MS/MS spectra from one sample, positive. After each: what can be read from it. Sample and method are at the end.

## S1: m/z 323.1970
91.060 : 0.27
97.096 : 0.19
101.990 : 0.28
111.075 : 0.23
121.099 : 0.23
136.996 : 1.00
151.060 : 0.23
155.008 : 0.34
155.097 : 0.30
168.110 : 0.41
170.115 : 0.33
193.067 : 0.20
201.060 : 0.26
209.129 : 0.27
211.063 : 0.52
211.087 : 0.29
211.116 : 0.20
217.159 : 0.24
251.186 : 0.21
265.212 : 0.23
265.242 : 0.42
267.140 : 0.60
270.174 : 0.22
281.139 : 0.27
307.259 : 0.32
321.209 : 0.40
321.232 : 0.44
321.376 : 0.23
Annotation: Best ion formula, uncertain: C15H32O5P+. A better scan would help confirm this. Much of the strong signal is not assigned to this ion. tR 5.8 min.

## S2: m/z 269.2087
95.081 : 0.07
97.105 : 0.12
97.992 : 0.08
99.079 : 0.07
105.032 : 0.06 [C7H5O+]
109.105 : 0.08
113.075 : 0.07
113.101 : 0.07
121.100 : 0.11 [C9H13+]
137.133 : 0.07 [C10H17+]
139.100 : 0.07
151.124 : 0.07
151.150 : 0.07 [C11H19+]
155.105 : 0.84
167.108 : 0.08 [C10H15O2+]
176.970 : 0.07
181.123 : 0.07 [C11H17O2+ (C5H12O lost)]
186.141 : 0.07
205.147 : 0.08
217.170 : 0.09
223.170 : 0.07 [C14H23O2+ (C2H6O lost)]
223.206 : 0.57 [C15H27O+ (CH2O2 lost)]
233.187 : 0.14
250.148 : 0.08
251.161 : 0.11
251.202 : 1.00 [C16H27O2+ (H2O lost)]
252.212 : 0.07
267.145 : 0.13
Annotation: The ion is C16H29O3+. A better scan would help confirm this. Estimated probability 0.93. tR 5.7 min.
Structure candidates for C16H28O3 [M+H]+, most likely first: NP45, CC1(C)CCCC2(C)C1CCC(C)(O)C2CC(=O)O (0.11) | not listed (0.89)

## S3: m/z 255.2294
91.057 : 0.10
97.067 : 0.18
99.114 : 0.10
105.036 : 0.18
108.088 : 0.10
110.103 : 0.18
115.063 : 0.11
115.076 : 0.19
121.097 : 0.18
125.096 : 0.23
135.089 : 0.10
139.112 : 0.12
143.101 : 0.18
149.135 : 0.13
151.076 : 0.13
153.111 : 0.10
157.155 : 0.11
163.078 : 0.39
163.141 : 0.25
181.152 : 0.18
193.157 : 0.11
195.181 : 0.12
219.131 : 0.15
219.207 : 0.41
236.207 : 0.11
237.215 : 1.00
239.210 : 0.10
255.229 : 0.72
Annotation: The ion is C16H31O2+. A better scan would help confirm this. tR 5.7 min.

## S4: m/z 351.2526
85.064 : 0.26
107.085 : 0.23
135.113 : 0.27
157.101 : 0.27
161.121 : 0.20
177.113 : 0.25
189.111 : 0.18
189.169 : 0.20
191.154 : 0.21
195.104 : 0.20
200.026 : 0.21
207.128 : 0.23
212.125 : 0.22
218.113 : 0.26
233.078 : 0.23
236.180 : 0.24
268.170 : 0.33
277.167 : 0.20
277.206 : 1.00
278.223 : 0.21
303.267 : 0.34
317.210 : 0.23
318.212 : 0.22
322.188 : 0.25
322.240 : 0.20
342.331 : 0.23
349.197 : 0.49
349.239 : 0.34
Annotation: Best ion formula, uncertain: C21H35O4+. A better scan would help confirm this. tR 5.7 min.

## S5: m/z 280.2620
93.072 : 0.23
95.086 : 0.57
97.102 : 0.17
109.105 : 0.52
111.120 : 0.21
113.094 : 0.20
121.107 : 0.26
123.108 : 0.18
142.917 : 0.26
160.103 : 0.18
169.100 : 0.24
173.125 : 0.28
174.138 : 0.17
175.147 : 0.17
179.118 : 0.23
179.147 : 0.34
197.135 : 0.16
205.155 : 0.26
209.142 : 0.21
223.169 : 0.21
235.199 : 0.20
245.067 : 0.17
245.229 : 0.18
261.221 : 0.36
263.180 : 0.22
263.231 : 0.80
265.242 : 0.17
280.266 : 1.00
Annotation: Best ion formula, uncertain: C18H34NO+. tR 5.7 min.

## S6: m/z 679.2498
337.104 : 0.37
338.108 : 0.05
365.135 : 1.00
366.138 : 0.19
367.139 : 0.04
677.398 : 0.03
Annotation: Tentatively 2-(2-benzoyloxyethoxy)ethyl 4-methylbenzoate, Cc1ccc(C(=O)OCCOCCOC(=O)c2ccccc2)cc1 (C19H20O5, [2M+Na]+). Another ion of the same compound would help confirm this. Estimated probability 0.53. tR 5.7 min.

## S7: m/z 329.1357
95.889 : 0.04
105.032 : 0.04 [C7H5O+]
113.100 : 0.03
119.027 : 0.07
119.047 : 0.09
149.060 : 0.54 [C9H9O2+]
150.068 : 0.04
163.075 : 1.00 [C10H11O2+]
164.070 : 0.04
173.107 : 0.05
191.133 : 0.03
278.229 : 0.03
327.250 : 0.07
Annotation: Best ion formula, uncertain: C19H21O5+. A better scan would help confirm this. Estimated probability 0.82. tR 5.7 min.

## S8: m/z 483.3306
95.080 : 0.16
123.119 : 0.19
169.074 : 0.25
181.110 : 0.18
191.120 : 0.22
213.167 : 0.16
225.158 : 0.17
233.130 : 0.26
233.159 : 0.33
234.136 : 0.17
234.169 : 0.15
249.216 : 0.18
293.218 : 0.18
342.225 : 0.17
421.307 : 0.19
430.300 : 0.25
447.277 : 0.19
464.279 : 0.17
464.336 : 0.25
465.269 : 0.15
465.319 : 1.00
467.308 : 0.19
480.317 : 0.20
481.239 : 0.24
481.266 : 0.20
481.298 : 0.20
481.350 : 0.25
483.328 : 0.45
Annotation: Losses from the precursor: H2O to 465.319. By mass alone: 123.119 C9H15+. tR 5.8 min.

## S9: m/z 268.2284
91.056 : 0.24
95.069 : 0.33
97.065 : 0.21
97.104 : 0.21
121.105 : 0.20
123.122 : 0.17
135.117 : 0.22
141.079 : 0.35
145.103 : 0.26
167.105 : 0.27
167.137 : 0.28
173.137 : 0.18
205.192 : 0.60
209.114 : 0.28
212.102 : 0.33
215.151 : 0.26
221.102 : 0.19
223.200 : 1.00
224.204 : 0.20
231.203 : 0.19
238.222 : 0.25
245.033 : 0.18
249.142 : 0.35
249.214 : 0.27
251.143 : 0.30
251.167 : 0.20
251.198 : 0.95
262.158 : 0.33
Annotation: By mass alone: 135.117 C10H15+. tR 5.9 min.

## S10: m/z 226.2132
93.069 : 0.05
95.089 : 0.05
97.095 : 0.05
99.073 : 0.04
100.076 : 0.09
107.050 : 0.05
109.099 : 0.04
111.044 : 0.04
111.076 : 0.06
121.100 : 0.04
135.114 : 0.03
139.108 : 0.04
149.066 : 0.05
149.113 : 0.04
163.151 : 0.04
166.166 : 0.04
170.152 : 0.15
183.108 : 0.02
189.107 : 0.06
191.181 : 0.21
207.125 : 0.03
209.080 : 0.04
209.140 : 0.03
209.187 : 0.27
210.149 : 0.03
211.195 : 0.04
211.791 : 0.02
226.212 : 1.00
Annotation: Losses from the precursor: NH3 to 209.187, C4H8 to 170.152. tR 5.9 min.

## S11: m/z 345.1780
91.054 : 0.04 [C7H7+]
100.114 : 0.04
102.058 : 0.04
105.036 : 0.27
105.064 : 0.05
106.026 : 0.03
117.069 : 0.09 [C9H9+]
155.112 : 0.06
162.986 : 0.03
163.076 : 0.90 [C10H11O2+]
164.050 : 0.03
164.078 : 0.29
165.082 : 0.05
165.167 : 0.03
189.106 : 0.03
223.001 : 0.06
229.183 : 0.03
233.054 : 0.03
237.108 : 0.04
286.220 : 0.03
293.229 : 0.05
304.085 : 0.04
307.029 : 0.04
307.095 : 0.04
313.210 : 0.03
343.188 : 0.06
343.234 : 0.05
345.181 : 1.00 [C19H25N2O4+ (precursor)]
Annotation: Best ion formula, uncertain: C19H25N2O4+. A better scan would help confirm this. Estimated probability 0.80. tR 5.8 min.

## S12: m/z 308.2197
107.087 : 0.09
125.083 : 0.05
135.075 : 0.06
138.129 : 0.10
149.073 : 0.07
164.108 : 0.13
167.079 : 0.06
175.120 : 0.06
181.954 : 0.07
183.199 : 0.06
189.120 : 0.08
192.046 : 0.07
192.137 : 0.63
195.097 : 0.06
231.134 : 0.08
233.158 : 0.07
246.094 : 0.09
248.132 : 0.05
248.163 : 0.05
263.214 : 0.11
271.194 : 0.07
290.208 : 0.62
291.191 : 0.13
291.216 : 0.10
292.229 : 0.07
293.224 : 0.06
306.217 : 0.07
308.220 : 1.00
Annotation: Best ion formula, uncertain: C18H30NO3+. A better scan would help confirm this. tR 5.7 min.

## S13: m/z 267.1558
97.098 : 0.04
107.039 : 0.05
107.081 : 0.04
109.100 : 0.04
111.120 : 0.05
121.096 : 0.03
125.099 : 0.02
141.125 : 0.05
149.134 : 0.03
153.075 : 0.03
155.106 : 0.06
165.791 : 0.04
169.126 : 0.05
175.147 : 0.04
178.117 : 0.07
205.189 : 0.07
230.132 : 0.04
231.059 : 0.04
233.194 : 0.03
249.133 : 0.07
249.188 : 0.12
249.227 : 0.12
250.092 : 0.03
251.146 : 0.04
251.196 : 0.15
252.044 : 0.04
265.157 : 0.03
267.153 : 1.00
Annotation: By mass alone: 149.134 C11H17+, 121.096 C4H13N2O2+. tR 5.8 min.

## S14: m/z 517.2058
105.032 : 0.05 [C7H5O+]
113.047 : 0.03
149.058 : 1.00 [C9H9O2+]
150.066 : 0.08
193.086 : 0.38 [C11H13O3+]
194.085 : 0.08
223.094 : 0.03
233.076 : 0.29
234.074 : 0.06
261.107 : 0.06
307.116 : 0.46 [C16H19O6+]
308.121 : 0.07
313.275 : 0.03
351.136 : 0.06 [C25H19O2+]
459.236 : 0.05
515.326 : 0.05
Annotation: Best ion formula, uncertain: C27H33O10+. Likely class: Benzene and substituted derivatives. A better scan would help confirm this. Estimated probability 0.87. tR 5.8 min.
Structure candidates for C27H32O10 [M+H]+, most likely first: O=C(CCCC(=O)OCCOCCOC(=O)c1ccccc1)OCCOCCOC(=O)c1ccccc1 (in silico) (0.12) | CC(C)(C(=O)OCCOCCOC(=O)c1ccccc1)C(=O)OCCOCCOC(=O)c1ccccc1 (in silico) (0.03) | not listed (0.85)

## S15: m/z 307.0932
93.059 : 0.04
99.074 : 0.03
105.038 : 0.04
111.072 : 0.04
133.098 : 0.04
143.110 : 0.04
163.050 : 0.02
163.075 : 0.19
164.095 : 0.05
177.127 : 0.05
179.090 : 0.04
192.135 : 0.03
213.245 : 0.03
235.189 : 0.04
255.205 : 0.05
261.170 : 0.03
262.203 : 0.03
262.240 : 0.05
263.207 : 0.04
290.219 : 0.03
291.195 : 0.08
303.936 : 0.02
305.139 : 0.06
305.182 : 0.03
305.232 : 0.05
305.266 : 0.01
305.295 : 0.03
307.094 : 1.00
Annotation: Best ion formula, uncertain: C17H16NaO4+. tR 5.9 min.

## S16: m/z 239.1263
102.946 : 0.08
105.033 : 0.12 [C7H5O+]
109.107 : 0.10
113.073 : 0.07
117.090 : 0.12 [C6H13O2+]
133.085 : 0.11 [C6H13O3+]
150.139 : 0.04
162.930 : 0.09
163.076 : 1.00 [C10H11O2+ (C3H8O2 lost)]
164.079 : 0.13
164.154 : 0.10
165.084 : 0.06
181.089 : 0.07
203.175 : 0.06
212.209 : 0.10
219.198 : 0.07
220.194 : 0.05
220.218 : 0.13
221.112 : 0.06
221.161 : 0.09
221.190 : 0.04
239.125 : 0.12 [C13H19O4+ (precursor)]
Annotation: Best ion formula, uncertain: C13H19O4+. Estimated probability 0.64. tR 5.7 min.
Structure candidates for C13H18O4 [M+H]+, most likely first: 1-(2-hydroxypropoxy)propan-2-yl benzoate, CC(O)COCC(C)OC(=O)c1ccccc1 (0.14) | 1-(1-hydroxypropan-2-yloxy)propan-2-yl benzoate, CC(CO)OCC(C)OC(=O)c1ccccc1 (0.05) | not listed (0.81)

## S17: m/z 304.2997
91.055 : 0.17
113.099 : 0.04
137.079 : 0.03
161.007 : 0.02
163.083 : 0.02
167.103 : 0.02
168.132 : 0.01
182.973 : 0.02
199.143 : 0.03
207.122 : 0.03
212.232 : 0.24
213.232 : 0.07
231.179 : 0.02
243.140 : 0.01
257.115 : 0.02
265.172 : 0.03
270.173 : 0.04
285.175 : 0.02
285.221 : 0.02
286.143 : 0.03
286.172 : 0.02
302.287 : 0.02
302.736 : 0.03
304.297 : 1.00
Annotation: Best ion formula, uncertain: C21H38N+. tR 5.9 min.

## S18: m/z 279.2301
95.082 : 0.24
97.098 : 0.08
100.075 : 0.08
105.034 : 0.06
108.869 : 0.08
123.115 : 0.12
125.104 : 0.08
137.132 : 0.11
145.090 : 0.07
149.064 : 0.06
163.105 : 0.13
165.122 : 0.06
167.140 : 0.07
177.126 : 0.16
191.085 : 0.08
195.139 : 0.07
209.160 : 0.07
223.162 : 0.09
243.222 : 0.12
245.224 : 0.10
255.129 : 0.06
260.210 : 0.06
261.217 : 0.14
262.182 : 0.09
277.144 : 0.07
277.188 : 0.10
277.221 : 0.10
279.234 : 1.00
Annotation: Best ion formula, uncertain: C18H31O2+. A better scan would help confirm this. tR 5.8 min.

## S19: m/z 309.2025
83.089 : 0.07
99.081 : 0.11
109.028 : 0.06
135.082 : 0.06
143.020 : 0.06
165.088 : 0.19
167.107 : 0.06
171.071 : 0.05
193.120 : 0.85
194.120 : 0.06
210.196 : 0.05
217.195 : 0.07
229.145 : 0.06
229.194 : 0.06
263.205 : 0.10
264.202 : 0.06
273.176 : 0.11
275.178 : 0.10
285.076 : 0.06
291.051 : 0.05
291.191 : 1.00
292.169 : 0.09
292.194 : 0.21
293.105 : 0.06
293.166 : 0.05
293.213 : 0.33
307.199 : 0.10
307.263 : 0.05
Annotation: Best ion formula, uncertain: C18H29O4+. A better scan would help confirm this. tR 5.8 min.

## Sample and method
Source: Homo sapiens
MS platform: maXis
Extract: 80% methanol
Material: skin swab
Method: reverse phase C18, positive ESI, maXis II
Clinical group: deceased
Treatment: decomposition of donor body outdoors
Project: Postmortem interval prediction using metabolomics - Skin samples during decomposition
